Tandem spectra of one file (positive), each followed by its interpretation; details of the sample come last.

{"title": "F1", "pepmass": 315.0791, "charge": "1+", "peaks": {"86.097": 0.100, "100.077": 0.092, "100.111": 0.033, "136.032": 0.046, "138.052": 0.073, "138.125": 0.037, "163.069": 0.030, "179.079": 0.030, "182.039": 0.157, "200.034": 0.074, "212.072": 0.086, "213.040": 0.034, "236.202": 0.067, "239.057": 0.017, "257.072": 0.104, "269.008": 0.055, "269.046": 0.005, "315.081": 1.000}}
Ion formula probably C10H16N2NaO8+. RT = 1894 s

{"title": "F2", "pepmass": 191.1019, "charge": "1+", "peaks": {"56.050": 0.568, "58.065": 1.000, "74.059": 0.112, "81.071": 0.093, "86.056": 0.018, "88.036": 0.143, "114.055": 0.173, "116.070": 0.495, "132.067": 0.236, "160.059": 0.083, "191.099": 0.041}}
Ion C7H15N2O4+, likely [M+H]+ of C7H14N2O4; structure open. Class: Carboxylic acids and derivatives. A better scan would help confirm this. Confidence 0.83. RT = 1895 s.
Peaks:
  116.070 C5H10NO2+ (C2H5NO2 lost)
  114.055 C5H8NO2+ (C2H7NO2 lost)
  81.071 C6H9+
  74.059 C3H8NO+
  58.065 C3H8N+
  56.050 C3H6N+

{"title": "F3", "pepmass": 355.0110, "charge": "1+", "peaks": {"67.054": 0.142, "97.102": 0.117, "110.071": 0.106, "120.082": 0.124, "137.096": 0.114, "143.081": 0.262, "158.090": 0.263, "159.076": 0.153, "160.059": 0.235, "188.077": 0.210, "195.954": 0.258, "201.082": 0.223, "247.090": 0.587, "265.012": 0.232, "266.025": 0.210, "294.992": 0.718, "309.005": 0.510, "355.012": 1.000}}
Precursor loses CH2O2 to 309.005, C2H4O2 to 294.992. Small ions: 97.102 C7H13+, 67.054 C5H7+. RT = 1899 s

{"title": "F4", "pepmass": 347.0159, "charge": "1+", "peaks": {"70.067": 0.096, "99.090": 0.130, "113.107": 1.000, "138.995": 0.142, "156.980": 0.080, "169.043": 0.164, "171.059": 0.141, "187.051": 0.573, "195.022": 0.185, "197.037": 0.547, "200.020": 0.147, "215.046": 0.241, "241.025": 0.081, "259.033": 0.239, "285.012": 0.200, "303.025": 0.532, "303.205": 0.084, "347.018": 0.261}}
Precursor loses CO2 to 303.025. Small ions: 113.107 C6H13N2+, 70.067 C4H8N+. RT = 1900 s

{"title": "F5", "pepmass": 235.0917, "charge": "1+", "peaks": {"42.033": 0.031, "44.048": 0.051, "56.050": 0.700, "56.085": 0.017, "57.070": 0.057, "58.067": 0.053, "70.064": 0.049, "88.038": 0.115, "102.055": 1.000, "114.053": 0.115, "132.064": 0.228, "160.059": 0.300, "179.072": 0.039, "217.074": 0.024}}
[M+H]+ of C8H14N2O6; a weak lead is Ethylenediaminetriacetic acid, O=C(O)CNCCN(CC(=O)O)CC(=O)O or something close to it. Class: Carboxylic acids and derivatives. Confidence 0.51. RT = 1903 s.
Peaks:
  160.059 C6H10NO4+ (C2H5NO2 lost)
  132.064 C5H10NO3+
  102.055 C4H8NO2+
  88.038 C3H6NO2+
  57.070 C4H9+
  56.050 C3H6N+
  44.048 C2H6N+
Ranked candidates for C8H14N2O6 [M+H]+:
  Ethylenediaminetriacetic acid, O=C(O)CNCCN(CC(=O)O)CC(=O)O (0.40)
  none of these (0.60)

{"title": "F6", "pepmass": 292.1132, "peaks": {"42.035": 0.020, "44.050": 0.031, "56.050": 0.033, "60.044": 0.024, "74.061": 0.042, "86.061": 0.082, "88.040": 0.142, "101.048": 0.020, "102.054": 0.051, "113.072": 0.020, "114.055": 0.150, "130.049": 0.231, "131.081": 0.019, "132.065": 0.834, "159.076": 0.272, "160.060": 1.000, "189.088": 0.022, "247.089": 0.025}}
[M+H]+ of C10H17N3O7; a weak lead is NC(=O)CN(CCN(CC(=O)O)CC(=O)O)CC(=O)O or something close to it. Class: Carboxylic acids and derivatives. Confidence 0.51. RT = 1908 s.
Peaks:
  160.060 C6H10NO4+
  159.076 C6H11N2O3+
  132.065 C5H10NO3+
  130.049 C5H8NO3+
  114.055 C5H8NO2+
  102.054 C4H8NO2+
  88.040 C3H6NO2+
  86.061 C4H8NO+
  74.061 C3H8NO+
Ranked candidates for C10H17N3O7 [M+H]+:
  NC(=O)CN(CCN(CC(=O)O)CC(=O)O)CC(=O)O (0.40)
  none of these (0.60)

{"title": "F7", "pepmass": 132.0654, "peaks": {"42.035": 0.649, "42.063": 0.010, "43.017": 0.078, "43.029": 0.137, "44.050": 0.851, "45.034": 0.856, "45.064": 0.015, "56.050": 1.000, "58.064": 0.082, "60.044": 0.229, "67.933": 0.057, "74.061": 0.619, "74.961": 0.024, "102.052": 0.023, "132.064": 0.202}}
Ion formula probably C5H10NO3+. May be an in-source fragment. Confidence 0.82. RT = 1909 s.
Peaks:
  74.061 C3H8NO+ (C2H2O2 lost)
  60.044 C2H6NO+ (C3H4O2 lost)
  58.064 C3H8N+ (C2H2O3 lost)
  56.050 C3H6N+ (C2H4O3 lost)
  45.034 C2H5O+ (C3H5NO2 lost)
  44.050 C2H6N+ (C3H4O3 lost)
  43.017 C2H3O+ (C3H7NO2 lost)
  42.035 C2H4N+ (C3H6O3 lost)

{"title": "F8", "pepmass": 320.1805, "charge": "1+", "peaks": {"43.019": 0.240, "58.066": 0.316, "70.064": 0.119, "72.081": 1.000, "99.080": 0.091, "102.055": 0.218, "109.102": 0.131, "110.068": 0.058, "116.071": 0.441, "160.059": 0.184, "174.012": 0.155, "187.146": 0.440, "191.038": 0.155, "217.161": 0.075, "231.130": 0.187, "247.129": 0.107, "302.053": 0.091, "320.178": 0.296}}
Small ions: 116.071 C5H10NO2+, 109.102 C8H13+, 102.055 C4H8NO2+, 72.081 C4H10N+, 70.064 C4H8N+, 58.066 C3H8N+, 43.019 C2H3O+. RT = 1917 s

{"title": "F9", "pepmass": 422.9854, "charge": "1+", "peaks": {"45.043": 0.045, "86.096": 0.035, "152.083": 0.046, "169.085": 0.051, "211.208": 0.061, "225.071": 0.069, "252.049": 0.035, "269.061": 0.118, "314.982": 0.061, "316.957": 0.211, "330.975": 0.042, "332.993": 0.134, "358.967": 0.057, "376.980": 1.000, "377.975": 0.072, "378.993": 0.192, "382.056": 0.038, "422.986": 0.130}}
Precursor loses CO2 to 378.993, CH2O2 to 376.980. Tentative formulas, best first: C13H16BrN2O7S+ (87% of fragment height). RT = 1932 s

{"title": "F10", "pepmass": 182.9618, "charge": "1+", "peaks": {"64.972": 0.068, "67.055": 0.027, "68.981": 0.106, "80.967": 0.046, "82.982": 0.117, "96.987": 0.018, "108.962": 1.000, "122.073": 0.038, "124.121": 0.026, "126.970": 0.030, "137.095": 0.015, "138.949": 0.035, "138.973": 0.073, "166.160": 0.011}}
Reads as inorganic or metal-containing ion. Confidence 0.80. RT = 1936 s

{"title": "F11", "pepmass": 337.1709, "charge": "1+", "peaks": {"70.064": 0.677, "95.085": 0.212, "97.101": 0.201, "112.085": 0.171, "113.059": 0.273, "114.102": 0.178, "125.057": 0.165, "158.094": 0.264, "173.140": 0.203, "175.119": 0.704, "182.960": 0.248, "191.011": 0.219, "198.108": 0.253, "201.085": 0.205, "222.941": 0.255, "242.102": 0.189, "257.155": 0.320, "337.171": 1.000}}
Precursor loses C6H10O5 to 175.119. Small ions: 97.101 C7H13+, 70.064 C4H8N+. Often a marker: 70.064 (proline immonium); isomers are possible. RT = 1938 s

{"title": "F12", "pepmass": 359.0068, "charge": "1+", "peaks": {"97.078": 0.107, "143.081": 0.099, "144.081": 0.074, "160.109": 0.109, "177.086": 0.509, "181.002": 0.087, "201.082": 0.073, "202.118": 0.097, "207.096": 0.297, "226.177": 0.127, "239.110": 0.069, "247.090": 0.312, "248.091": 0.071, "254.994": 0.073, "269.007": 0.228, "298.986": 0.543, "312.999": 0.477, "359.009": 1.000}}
Precursor loses C2H4O2 to 298.986. RT = 1941 s

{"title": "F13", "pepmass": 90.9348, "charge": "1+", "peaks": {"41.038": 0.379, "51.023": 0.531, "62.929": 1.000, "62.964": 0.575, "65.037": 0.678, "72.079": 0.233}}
Not annotated. RT = 1953 s

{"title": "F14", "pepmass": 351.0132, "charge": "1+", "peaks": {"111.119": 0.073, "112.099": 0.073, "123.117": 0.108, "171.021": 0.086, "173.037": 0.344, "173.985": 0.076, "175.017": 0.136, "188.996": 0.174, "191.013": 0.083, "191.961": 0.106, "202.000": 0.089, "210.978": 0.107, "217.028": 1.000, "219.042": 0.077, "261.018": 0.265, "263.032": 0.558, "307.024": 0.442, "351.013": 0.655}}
Precursor loses CO2 to 307.024. Small ions: 123.117 C9H15+. Tentative formulas, best first: C9H12N4O7PS+ (93% of fragment height). RT = 1964 s

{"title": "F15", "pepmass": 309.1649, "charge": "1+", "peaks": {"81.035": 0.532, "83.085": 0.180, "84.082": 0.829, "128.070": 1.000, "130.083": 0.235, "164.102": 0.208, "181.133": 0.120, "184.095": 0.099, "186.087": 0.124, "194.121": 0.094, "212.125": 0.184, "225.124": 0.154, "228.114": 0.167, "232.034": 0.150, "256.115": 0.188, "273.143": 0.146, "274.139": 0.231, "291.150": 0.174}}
Tentatively fructosyl-lysine, NC(CCCCNCC(=O)C(O)C(O)C(O)CO)C(=O)O (C12H24N2O7, [M+H]+). Class: Carboxylic acids and derivatives. Confidence 0.56. RT = 1968 s.
Peaks:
  273.143 C12H21N2O5+ (2 H2O lost)
  225.124 C11H17N2O3+ (CH8O4 lost)
  184.095 C9H14NO3+
  181.133 C10H17N2O+
  128.070 C6H10NO2+
  84.082 C5H10N+
  83.085 C6H11+
  81.035 C5H5O+
Ranked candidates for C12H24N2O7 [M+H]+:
  fructosyl-lysine, NC(CCCCNCC(=O)C(O)C(O)C(O)CO)C(=O)O (0.56)
  NCCCCC(NCC1(O)OCC(O)C(O)C1O)C(=O)O (0.04)
  NC(CCCCNCC1(O)OCC(O)C(O)C1O)C(=O)O (0.04)
  none of these (0.36)

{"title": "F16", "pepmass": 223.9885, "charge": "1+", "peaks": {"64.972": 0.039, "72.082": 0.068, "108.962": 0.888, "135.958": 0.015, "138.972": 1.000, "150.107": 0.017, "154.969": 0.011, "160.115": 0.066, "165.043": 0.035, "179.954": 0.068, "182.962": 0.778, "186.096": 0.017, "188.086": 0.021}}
Reads as inorganic or metal-containing ion. Confidence 0.80. RT = 1970 s

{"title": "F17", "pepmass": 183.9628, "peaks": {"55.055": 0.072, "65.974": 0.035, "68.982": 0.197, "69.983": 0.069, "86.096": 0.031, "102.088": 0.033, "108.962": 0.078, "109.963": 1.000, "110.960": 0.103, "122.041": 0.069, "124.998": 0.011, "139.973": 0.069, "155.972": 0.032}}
Reads as inorganic or metal-containing ion. Confidence 0.80. RT = 1974 s

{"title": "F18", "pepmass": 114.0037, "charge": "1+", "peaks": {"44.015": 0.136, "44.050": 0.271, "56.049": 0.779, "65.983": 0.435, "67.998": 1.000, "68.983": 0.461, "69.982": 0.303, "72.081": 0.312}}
Precursor loses CH3NO to 68.983, CH2O2 to 67.998. RT = 1978 s

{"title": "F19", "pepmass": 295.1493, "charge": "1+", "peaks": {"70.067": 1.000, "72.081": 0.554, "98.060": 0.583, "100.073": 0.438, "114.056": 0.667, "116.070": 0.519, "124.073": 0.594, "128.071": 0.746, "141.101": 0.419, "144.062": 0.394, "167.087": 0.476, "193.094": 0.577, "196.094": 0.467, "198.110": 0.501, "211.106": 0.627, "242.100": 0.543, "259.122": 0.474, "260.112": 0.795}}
Ion C11H23N2O7+, likely [M+H]+ of C11H22N2O7; structure open. A better scan would help confirm this. Confidence 0.88. RT = 1980 s.
Peaks:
  260.112 C11H18NO6+ (H2O + NH3 lost)
  242.100 C11H16NO5+ (2 H2O + NH3 lost)
  211.106 C10H15N2O3+ (CH8O4 lost)
  128.071 C6H10NO2+
  116.070 C5H10NO2+
  114.056 C5H8NO2+
  98.060 C5H8NO+
  72.081 C4H10N+
Ranked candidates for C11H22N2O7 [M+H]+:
  NCCCC(NCC(=O)C(O)C(O)C(O)CO)C(=O)O (0.14)
  NC(CCCNCC(=O)C(O)C(O)C(O)CO)C(=O)O (in silico) (0.06)
  none of these (0.80)

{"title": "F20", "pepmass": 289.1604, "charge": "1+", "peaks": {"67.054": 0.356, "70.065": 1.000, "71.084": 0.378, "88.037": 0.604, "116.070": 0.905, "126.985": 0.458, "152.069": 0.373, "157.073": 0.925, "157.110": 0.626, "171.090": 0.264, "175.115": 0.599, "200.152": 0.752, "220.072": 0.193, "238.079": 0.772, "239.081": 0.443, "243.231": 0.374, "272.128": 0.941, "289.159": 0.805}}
Small ions: 116.070 C5H10NO2+, 71.084 C5H11+, 70.065 C4H8N+. Often a marker: 70.065 (proline immonium); isomers are possible. RT = 1980 s

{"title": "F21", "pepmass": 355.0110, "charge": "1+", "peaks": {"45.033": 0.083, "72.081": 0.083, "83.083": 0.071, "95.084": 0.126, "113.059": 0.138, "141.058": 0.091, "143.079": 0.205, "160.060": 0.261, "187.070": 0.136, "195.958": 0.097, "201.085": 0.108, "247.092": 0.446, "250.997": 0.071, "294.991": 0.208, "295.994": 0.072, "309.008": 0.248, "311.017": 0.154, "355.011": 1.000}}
Precursor loses CH2O2 to 309.008, C2H4O2 to 294.991. Small ions: 72.081 C4H10N+, 45.033 C2H5O+. RT = 1991 s

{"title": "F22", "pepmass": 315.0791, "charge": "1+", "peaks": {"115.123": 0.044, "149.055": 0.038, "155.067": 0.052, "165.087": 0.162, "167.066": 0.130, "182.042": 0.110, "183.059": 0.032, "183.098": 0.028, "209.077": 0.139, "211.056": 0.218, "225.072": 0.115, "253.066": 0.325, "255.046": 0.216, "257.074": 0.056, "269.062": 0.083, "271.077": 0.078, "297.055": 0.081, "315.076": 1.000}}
Tentative formulas, best first: C10H16N2NaO8+ (92% of fragment height). RT = 1999 s

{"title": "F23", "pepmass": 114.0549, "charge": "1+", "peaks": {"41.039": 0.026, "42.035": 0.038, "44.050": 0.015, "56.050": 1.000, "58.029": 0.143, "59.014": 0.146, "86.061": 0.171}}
Ion C5H8NO2+, likely [M+H]+ of C5H7NO2; structure open. Confidence 0.87. RT = 2001 s.
Peaks:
  86.061 C4H8NO+ (CO lost)
  59.014 C2H3O2+ (C3H5N lost)
  58.029 C2H4NO+ (C3H4O lost)
  56.050 C3H6N+ (C2H2O2 lost)
Ranked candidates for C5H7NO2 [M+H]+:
  N-Methylsuccinimide, CN1C(=O)CCC1=O (0.09)
  2-ethylidene-1,3-oxazolidin-4-one, CC=C1NC(=O)CO1 (0.03)
  none of these (0.88)

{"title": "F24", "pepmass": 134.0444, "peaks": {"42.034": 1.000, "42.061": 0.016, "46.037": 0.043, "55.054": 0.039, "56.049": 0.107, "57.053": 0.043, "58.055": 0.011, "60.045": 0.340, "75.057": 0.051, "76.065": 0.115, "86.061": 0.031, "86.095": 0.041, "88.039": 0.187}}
[M+H]+ of C4H7NO4, probably Iminodiacetic acid, O=C(O)CNCC(=O)O. Confidence 0.73. RT = 2009 s.
Peaks:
  88.039 C3H6NO2+ (CH2O2 lost)
  60.045 C2H6NO+ (C2H2O3 lost)
  56.049 C3H6N+ (CH2O4 lost)
  42.034 C2H4N+ (C2H4O4 lost)
Ranked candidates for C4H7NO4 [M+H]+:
  Iminodiacetic acid, O=C(O)CNCC(=O)O (0.73)
  none of these (0.27)

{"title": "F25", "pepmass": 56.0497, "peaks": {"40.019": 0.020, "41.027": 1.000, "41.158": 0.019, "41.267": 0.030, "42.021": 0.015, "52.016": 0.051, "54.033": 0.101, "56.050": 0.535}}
Composition C3H6N+; not identified further. This ion alone may not settle the call. Confidence 0.96. RT = 2009 s

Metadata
Species: Homo sapiens
Acquired on: 6545 Q-TOF LC/MS
Data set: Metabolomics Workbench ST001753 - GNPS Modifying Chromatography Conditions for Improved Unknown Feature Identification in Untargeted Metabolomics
Keywords: GNPS
